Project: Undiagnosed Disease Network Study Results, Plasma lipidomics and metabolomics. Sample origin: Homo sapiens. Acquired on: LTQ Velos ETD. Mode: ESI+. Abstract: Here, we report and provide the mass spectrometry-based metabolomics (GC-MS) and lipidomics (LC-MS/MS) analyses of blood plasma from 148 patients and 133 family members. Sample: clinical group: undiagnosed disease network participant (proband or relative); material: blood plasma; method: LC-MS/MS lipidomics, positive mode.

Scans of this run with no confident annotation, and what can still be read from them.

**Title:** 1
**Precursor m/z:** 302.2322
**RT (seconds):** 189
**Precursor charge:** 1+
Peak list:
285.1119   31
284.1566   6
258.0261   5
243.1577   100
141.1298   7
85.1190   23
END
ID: Best ion formula, uncertain: C16H32NO4+.

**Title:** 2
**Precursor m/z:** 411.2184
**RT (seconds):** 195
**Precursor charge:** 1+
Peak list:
393.2281   14
351.1377   5
192.0670   4
191.0622   100 C10H8FN2O+
END
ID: Best ion formula, uncertain: C23H28FN4O2+.
Ranked candidates for C23H27FN4O2 [M+H]+: 18% Risperidone, Cc1nc2n(c(=O)c1CCN1CCC(c3noc4cc(F)ccc34)CC1)CCCC2; 82% not listed

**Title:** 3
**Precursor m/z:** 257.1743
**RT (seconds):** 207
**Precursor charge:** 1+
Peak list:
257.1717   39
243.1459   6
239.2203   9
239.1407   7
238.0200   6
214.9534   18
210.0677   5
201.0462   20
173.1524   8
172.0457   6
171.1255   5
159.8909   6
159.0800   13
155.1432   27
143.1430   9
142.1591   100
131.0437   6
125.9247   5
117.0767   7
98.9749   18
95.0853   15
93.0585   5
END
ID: Best ion formula, uncertain: C14H25O4+. May be an in-source fragment.

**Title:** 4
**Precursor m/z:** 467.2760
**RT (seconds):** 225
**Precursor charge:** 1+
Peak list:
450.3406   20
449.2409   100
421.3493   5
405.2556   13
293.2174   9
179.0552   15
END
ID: The ion is C27H40NaO5+. This ion alone may not settle the call. Some main peaks are unassigned, so the spectrum may be mixed.

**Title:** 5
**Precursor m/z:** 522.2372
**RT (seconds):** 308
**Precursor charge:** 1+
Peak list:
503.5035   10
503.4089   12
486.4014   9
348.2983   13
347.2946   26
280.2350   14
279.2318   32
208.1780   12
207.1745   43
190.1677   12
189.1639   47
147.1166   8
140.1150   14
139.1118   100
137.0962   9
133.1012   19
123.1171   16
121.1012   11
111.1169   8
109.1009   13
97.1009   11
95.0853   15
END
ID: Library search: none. No confident formula. Low-mass fragments fit 147.1166 C11H15+, 139.1118 C9H15O+, 137.0962 C9H13O+, 133.1012 C10H13+, 123.1171 C9H15+, 121.1012 C9H13+, 111.1169 C8H15+, 109.1009 C8H13+, 97.1009 C7H13+, 95.0853 C7H11+.

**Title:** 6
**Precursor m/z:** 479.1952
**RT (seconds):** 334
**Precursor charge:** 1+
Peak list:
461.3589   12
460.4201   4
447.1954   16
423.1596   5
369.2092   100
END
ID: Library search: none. Ranked ion formulas (unconfirmed): C30H27N2O4+ 0.25.

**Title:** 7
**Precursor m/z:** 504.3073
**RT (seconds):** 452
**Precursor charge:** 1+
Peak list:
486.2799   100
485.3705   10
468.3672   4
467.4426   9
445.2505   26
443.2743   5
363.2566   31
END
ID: Best ion formula, uncertain: C25H47NO7P+. This scan alone may not settle the call. Some main peaks are unassigned, so the spectrum may be mixed.

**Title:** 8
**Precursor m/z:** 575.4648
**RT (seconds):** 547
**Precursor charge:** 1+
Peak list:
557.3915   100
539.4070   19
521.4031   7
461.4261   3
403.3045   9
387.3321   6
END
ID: The ion is C36H63O5+. This scan alone may not settle the call. Some main peaks are unassigned, so the spectrum may be mixed.

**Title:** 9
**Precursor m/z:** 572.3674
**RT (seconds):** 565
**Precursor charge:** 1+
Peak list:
555.4950   5
554.4265   3
553.4117   4
513.2953   100 C25H47NaO7P+ loss of C3H9N
END
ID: A weak lead: LPC 20:1, C28H56NO7P, [M+Na]+.

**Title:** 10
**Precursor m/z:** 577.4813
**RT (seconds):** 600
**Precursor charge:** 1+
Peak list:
559.4714   100 C36H63O4+ loss of H2O
541.4609   37 C36H61O3+ loss of 2 H2O
523.4510   16 C36H59O2+ loss of 3 H2O
405.3727   26 C27H49O2+
353.2657   8
319.2631   8 C21H35O2+
307.2632   7 C20H35O2+
305.2478   8 C20H33O2+
297.2032   54
293.2473   9 C19H33O2+
279.2318   23 C18H31O2+
171.1014   9 C9H15O3+
157.0860   7 C8H13O3+
155.1066   8 C9H15O2+
137.1325   7 C10H17+
135.1166   7 C10H15+
125.0960   14 C8H13O+
123.1167   9 C9H15+
121.1011   9 C9H13+
109.1009   18 C8H13+
97.1009   12 C7H13+
95.0853   19 C7H11+
END
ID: Likely formula C36H64O5 ([M+H]+, ion C36H65O5+).

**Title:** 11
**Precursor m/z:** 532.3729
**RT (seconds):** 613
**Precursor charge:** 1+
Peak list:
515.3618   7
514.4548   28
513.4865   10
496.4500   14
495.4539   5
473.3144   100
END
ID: The ion is C26H56NNaO6P+. This scan alone may not settle the call. Some main peaks are unassigned, so the spectrum may be mixed.

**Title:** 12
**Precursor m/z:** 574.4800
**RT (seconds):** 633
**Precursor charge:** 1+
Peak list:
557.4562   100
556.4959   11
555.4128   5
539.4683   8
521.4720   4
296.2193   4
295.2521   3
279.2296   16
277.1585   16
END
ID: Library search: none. Ranked ion formulas (unconfirmed): C36H64NO4+ 0.53. If right, neutral C36H60O4, [M+NH4]+. Assuming C36H64NO4+: assigned ions: 557.4562 C36H61O4+, 277.1585 C20H21O+.

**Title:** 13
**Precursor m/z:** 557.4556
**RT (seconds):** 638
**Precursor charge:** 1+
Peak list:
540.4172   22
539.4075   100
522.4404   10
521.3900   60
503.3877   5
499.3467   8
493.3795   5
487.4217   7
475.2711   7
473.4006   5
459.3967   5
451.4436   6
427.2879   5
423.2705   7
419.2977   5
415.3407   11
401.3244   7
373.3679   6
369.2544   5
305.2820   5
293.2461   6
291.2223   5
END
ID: Best ion formula, uncertain: C36H61O4+.

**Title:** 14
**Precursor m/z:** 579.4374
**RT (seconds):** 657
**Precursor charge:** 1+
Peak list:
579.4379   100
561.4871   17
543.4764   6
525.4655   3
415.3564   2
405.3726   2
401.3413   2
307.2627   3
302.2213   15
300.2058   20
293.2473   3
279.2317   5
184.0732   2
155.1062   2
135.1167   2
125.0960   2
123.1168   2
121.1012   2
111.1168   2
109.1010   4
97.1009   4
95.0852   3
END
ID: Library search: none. No confident formula. Low-mass fragments fit 155.1062 C9H15O2+, 135.1167 C10H15+, 125.0960 C8H13O+, 123.1168 C9H15+, 121.1012 C9H13+, 111.1168 C8H15+, 109.1010 C8H13+, 97.1009 C7H13+, 95.0852 C7H11+.

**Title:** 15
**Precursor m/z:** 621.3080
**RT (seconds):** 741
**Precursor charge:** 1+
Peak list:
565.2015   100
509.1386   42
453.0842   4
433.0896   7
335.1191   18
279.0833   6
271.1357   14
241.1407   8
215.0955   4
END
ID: The ion is C33H51O7P2+. This scan alone may not settle the call. Some main peaks are unassigned, so the spectrum may be mixed.

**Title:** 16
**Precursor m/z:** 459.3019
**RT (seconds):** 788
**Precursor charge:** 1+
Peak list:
403.2392   10 C24H36O3P+ loss of C4H8
347.1765   100 C20H28O3P+
291.1144   29 C16H20O3P+
END
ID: Best ion formula, uncertain: C28H44O3P+. Likely class: Benzene and substituted derivatives.
Ranked candidates for C28H43O3P [M+H]+: 45% bis(2,4-ditert-butylphenyl) hydrogen phosphite, CC(C)(C)c1ccc(OP(O)Oc2ccc(C(C)(C)C)cc2C(C)(C)C)c(C(C)(C)C)c1; 55% not listed

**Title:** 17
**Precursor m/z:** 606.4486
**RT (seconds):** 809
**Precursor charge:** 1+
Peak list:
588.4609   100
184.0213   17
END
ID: The ion is C32H65NO7P+. This scan alone may not settle the call. Some main peaks are unassigned, so the spectrum may be mixed.

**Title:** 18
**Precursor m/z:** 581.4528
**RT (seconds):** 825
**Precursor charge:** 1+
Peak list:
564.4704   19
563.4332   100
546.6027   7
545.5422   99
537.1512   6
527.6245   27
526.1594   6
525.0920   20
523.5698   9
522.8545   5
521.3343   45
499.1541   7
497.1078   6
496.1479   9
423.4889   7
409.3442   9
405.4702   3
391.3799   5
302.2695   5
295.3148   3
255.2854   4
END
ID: The ion is C36H62NaO4+. This ion alone may not settle the call.

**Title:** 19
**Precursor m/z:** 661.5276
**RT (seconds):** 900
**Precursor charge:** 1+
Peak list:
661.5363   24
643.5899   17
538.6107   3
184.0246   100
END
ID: Best ion formula, uncertain: C36H74N2O6P+. This scan alone may not settle the call.

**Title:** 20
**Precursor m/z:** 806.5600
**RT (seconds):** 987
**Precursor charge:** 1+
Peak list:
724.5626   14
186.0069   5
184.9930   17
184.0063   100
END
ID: Best ion formula, uncertain: C46H79NO8P+. The selected precursor is its M+2 isotope peak.

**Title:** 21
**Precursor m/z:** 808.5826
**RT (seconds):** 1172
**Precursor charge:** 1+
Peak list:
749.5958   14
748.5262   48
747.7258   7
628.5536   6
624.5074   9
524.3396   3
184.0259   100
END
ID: Best ion formula, uncertain: C46H83NO8P+.

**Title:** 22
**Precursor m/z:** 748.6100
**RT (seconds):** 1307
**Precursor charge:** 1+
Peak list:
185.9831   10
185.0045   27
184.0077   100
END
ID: Best ion formula, uncertain: C42H85NO7P+. The selected precursor is its M+2 isotope peak.
